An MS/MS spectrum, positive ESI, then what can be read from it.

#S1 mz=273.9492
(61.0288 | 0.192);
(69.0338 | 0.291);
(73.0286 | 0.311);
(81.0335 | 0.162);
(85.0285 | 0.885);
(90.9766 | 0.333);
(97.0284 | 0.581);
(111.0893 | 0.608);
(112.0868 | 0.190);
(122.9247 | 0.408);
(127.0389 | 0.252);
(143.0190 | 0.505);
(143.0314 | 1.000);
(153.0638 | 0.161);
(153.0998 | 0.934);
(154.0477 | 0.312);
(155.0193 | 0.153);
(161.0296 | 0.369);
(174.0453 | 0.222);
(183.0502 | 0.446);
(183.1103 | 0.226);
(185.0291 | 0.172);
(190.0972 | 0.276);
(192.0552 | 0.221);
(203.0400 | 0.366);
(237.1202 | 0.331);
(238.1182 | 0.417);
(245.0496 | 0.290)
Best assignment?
Likely inorganic or metal-containing ion. This scan alone may not settle the call. RT = 0.2 min

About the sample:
Source: Homo sapiens
Mass spectrometer: Q Exactive
Preparation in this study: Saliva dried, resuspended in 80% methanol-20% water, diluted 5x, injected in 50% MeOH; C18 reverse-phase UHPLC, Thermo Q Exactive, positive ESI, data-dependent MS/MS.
Material: saliva
Extract: 80% methanol
Time: 19:00 h
Dataset: SEED - Saliva Dataset
Accession: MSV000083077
